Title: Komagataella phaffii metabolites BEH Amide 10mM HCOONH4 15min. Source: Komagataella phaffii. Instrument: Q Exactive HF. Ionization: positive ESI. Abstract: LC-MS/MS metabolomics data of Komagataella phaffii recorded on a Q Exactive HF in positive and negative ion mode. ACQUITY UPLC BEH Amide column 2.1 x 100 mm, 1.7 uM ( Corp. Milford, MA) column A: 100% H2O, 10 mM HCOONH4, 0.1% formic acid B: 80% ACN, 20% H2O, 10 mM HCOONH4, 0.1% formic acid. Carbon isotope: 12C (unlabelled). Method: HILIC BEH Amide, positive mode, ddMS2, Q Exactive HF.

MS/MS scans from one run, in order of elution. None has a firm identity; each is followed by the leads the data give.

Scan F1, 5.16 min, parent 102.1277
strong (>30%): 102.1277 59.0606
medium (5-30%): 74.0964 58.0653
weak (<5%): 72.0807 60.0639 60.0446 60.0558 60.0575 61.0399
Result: The ion is C6H16N+.

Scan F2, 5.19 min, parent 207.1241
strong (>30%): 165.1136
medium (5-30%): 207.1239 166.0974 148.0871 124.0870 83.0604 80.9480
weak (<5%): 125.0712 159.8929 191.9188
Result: Ion C10H15N4O+, likely [M+H]+ of C10H14N4O; structure open.
Fragment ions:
83.0604 C4H7N2+
124.0870 C6H10N3+ (C4H5NO lost)
148.0871 C8H10N3+ (C2H5NO lost)
165.1136 C8H13N4+ (C2H2O lost)
166.0974 C8H12N3O+ (C2H3N lost)
207.1239 C10H15N4O+ precursor

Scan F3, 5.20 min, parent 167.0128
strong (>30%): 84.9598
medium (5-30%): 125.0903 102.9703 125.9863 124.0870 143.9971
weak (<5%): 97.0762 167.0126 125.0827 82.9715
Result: Likely inorganic or metal-containing ion.

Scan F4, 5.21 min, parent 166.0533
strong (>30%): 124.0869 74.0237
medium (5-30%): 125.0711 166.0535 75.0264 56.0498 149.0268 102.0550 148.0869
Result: The ion is C5H12NO3S+.

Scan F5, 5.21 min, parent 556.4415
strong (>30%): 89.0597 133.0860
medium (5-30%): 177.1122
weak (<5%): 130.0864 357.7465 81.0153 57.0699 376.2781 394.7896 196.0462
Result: [M+NH4]+ of C28H58O9; a weak lead is Octaethylene glycol monododecyl ether, CCCCCCCCCCCCOCCOCCOCCOCCOCCOCCOCCOCCO or something close to it.
Candidates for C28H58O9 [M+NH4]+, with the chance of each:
Octaethylene glycol monododecyl ether, CCCCCCCCCCCCOCCOCCOCCOCCOCCOCCOCCOCCO: 0.41
none of these: 0.59
Fragment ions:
89.0597 C4H9O2+
133.0860 C6H13O3+
177.1122 C8H17O4+

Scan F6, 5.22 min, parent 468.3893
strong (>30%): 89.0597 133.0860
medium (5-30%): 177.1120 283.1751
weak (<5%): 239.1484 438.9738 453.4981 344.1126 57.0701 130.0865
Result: Ion C24H54NO7+, likely [M+NH4]+ of C24H50O7; structure open. Likely class: Organooxygen compounds.
Candidates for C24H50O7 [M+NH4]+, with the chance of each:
Hexaethylene glycol monododecyl ether, CCCCCCCCCCCCOCCOCCOCCOCCOCCOCCO: 0.09
CCCCCCCCCCC(C)OCCOCCOCCOCCOCCOCCO (in silico): 0.05
CCCCCCCC(CCCC)OCCOCCOCCOCCOCCOCCO: 0.04
none of these: 0.82
Fragment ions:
239.1484 C10H23O6+
283.1751 C12H27O7+

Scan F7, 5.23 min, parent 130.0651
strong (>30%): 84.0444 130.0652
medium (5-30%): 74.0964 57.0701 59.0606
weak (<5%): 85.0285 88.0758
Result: No formula scored well. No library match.

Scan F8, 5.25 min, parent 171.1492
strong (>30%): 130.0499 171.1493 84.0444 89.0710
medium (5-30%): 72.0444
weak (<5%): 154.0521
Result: Ion formula probably C9H19N2O+.

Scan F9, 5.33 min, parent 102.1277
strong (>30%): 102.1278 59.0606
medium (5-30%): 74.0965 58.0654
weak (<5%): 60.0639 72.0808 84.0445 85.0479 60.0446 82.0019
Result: The ion is C6H16N+.

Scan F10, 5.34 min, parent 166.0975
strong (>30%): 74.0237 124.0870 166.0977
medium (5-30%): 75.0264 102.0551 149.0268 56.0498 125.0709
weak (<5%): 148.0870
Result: The ion is C8H12N3O+. This scan alone may not settle the call. Much of the strong signal is not assigned to this ion.

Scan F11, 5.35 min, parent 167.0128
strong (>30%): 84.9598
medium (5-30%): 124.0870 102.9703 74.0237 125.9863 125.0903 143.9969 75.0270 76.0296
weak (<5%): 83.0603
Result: Probably not a sample metabolite as such: calcium adduct ion, CaC5H7N2O2+.

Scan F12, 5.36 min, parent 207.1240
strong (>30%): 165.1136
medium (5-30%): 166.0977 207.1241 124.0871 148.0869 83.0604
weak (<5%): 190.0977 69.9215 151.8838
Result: Ion C10H15N4O+, likely [M+H]+ of C10H14N4O; structure open.
Fragment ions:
83.0604 C4H7N2+
124.0871 C6H10N3+ (C4H5NO lost)
148.0869 C8H10N3+ (C2H5NO lost)
165.1136 C8H13N4+ (C2H2O lost)
166.0977 C8H12N3O+ (C2H3N lost)
207.1241 C10H15N4O+ precursor

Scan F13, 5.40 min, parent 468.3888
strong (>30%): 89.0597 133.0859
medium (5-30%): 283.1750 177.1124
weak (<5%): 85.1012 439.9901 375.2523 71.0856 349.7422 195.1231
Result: Ion C24H54NO7+, likely [M+NH4]+ of C24H50O7; structure open. Likely class: Organooxygen compounds.
Candidates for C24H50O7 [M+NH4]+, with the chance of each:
Hexaethylene glycol monododecyl ether, CCCCCCCCCCCCOCCOCCOCCOCCOCCOCCO: 0.21
CCCCCCCCCCC(C)OCCOCCOCCOCCOCCOCCO (in silico): 0.05
none of these: 0.74
Fragment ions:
85.1012 C6H13+
283.1750 C12H27O7+

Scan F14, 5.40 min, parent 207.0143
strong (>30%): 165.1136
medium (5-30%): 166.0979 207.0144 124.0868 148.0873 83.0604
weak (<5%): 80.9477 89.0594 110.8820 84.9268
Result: No formula scored well. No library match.

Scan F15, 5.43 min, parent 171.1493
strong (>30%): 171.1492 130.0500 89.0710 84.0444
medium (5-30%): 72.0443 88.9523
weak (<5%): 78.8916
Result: Ion C9H19N2O+, likely [M+H]+ of C9H18N2O; structure open. This scan alone may not settle the call.
Candidates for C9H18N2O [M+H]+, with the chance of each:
3-Cyclohexyl-1,1-dimethylurea, CN(C)C(=O)NC1CCCCC1: 0.39
none of these: 0.61
Fragment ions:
72.0443 C3H6NO+ (C6H13N lost)
84.0444 C4H6NO+ (C5H13N lost)
89.0710 C3H9N2O+ (C6H10 lost)
171.1492 C9H19N2O+ precursor

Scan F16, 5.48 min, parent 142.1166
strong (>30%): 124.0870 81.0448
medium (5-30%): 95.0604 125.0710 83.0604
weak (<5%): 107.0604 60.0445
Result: Ion formula probably C6H13N4+. What was isolated is the M+1 isotope of that ion.

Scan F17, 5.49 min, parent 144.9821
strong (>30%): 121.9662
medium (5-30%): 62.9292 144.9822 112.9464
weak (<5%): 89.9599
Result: Likely inorganic or metal-containing ion.

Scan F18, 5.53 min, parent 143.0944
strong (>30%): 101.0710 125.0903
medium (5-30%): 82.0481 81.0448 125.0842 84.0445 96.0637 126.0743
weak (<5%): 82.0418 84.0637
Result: Mass differences fit H2O to 125.0842. Low-mass fragments fit 101.0710 C4H9N2O+, 84.0445 C4H6NO+, 81.0448 C4H5N2+. No formula scored well. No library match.

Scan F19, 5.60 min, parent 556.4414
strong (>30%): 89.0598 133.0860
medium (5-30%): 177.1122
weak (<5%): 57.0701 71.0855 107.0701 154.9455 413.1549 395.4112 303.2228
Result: [M+NH4]+ of C28H58O9; a weak lead is Octaethylene glycol monododecyl ether, CCCCCCCCCCCCOCCOCCOCCOCCOCCOCCOCCOCCO or something close to it. Likely class: Organooxygen compounds.
Candidates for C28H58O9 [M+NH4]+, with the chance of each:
Octaethylene glycol monododecyl ether, CCCCCCCCCCCCOCCOCCOCCOCCOCCOCCOCCOCCO: 0.41
none of these: 0.59
Fragment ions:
89.0598 C4H9O2+
133.0860 C6H13O3+
177.1122 C8H17O4+

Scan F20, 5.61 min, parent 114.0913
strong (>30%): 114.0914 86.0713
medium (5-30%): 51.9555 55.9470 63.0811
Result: Ion formula probably C6H12NO+.

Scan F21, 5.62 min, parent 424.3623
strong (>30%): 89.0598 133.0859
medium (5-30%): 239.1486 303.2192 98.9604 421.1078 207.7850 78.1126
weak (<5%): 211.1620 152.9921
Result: [M+NH4]+ of C22H46O6; probably Laureth-5, CCCCCCCCCCCCOCCOCCOCCOCCOCCO or a near isomer. Likely class: Organooxygen compounds.
Candidates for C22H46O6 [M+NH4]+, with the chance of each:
Laureth-5, CCCCCCCCCCCCOCCOCCOCCOCCOCCO: 0.34
CCCCCCCCCCC(C)OCCOCCOCCOCCOCCO: 0.06
none of these: 0.60
Fragment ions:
239.1486 C10H23O6+

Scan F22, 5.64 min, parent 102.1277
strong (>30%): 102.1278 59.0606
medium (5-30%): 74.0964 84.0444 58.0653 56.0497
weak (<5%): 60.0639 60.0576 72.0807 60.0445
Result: The ion is C6H16N+.

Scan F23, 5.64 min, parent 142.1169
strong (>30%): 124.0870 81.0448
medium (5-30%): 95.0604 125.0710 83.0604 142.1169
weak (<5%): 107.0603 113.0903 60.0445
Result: Likely Methenamine, C1N2CN3CN1CN(C2)C3 (C6H12N4, [M+H]+). What was isolated is the M+1 isotope of that ion.

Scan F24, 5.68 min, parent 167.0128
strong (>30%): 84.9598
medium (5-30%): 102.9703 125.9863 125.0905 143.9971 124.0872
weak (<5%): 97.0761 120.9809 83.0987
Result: Likely inorganic or metal-containing ion.

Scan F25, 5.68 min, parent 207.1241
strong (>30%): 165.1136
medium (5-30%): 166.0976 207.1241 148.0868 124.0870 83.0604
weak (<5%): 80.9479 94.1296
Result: Ion C10H15N4O+, likely [M+H]+ of C10H14N4O; structure open.
Fragment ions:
83.0604 C4H7N2+
124.0870 C6H10N3+ (C4H5NO lost)
148.0868 C8H10N3+ (C2H5NO lost)
165.1136 C8H13N4+ (C2H2O lost)
166.0976 C8H12N3O+ (C2H3N lost)
207.1241 C10H15N4O+ precursor

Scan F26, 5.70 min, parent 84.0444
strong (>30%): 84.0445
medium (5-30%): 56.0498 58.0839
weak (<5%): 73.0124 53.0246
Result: Ion formula probably C4H6NO+. Possibly formed in the source.
Fragment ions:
56.0498 C3H6N+ (CO lost)
84.0445 C4H6NO+ precursor

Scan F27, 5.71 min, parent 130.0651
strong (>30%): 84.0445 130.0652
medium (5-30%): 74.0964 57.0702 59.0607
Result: Ion formula probably C9H8N+.

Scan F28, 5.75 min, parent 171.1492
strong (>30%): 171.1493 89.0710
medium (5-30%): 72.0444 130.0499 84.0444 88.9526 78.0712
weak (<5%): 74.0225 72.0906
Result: [M+H]+ of C9H18N2O; a weak lead is 3-Cyclohexyl-1,1-dimethylurea, CN(C)C(=O)NC1CCCCC1 or something close to it.
Candidates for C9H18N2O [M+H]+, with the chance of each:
3-Cyclohexyl-1,1-dimethylurea, CN(C)C(=O)NC1CCCCC1: 0.31
none of these: 0.69
Fragment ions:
72.0444 C3H6NO+ (C6H13N lost)
84.0444 C4H6NO+ (C5H13N lost)
89.0710 C3H9N2O+ (C6H10 lost)
171.1493 C9H19N2O+ precursor

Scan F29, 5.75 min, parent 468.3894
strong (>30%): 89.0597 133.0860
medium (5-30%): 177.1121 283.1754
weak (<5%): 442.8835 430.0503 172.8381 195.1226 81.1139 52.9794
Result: Ion C24H54NO7+, likely [M+NH4]+ of C24H50O7; structure open. Likely class: Organooxygen compounds.
Candidates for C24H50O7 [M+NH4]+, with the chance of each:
Hexaethylene glycol monododecyl ether, CCCCCCCCCCCCOCCOCCOCCOCCOCCOCCO: 0.09
CCCCCCCCCCC(C)OCCOCCOCCOCCOCCOCCO (in silico): 0.05
CCCCCCCC(CCCC)OCCOCCOCCOCCOCCOCCO: 0.04
none of these: 0.82
Fragment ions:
283.1754 C12H27O7+

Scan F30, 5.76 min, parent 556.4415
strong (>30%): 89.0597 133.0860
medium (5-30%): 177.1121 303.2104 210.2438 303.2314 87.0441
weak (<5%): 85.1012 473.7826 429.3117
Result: [M+NH4]+ of C28H58O9; a weak lead is Octaethylene glycol monododecyl ether, CCCCCCCCCCCCOCCOCCOCCOCCOCCOCCOCCOCCO or something close to it.
Candidates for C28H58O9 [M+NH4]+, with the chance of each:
Octaethylene glycol monododecyl ether, CCCCCCCCCCCCOCCOCCOCCOCCOCCOCCOCCOCCO: 0.44
none of these: 0.56
Fragment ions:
87.0441 C4H7O2+
89.0597 C4H9O2+
133.0860 C6H13O3+
177.1121 C8H17O4+
303.2314 C20H31O2+

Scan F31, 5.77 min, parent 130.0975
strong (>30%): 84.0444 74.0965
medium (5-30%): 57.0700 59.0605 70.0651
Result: Ion C5H12N3O+, likely [M+H]+ of C5H11N3O; structure open.
Fragment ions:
57.0700 C4H9+ (CH3N3O lost)
59.0605 C2H7N2+ (C3H5NO lost)
70.0651 C4H8N+ (CH4N2O lost)
74.0965 C4H12N+ (CN2O lost)
84.0444 C4H6NO+ (CH6N2 lost)

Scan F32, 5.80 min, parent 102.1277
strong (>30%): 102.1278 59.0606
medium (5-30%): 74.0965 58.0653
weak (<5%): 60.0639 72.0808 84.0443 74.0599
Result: The ion is C6H16N+.

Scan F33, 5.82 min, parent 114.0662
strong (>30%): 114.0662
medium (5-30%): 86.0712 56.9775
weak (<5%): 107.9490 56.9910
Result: Ion C4H8N3O+, likely [M+H]+ of C4H7N3O; structure open.

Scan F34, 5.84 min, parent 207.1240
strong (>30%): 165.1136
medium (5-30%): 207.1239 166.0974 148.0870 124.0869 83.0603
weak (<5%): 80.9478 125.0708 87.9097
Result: Ion C10H15N4O+, likely [M+H]+ of C10H14N4O; structure open.
Fragment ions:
83.0603 C4H7N2+
124.0869 C6H10N3+ (C4H5NO lost)
148.0870 C8H10N3+ (C2H5NO lost)
165.1136 C8H13N4+ (C2H2O lost)
166.0974 C8H12N3O+ (C2H3N lost)
207.1239 C10H15N4O+ precursor
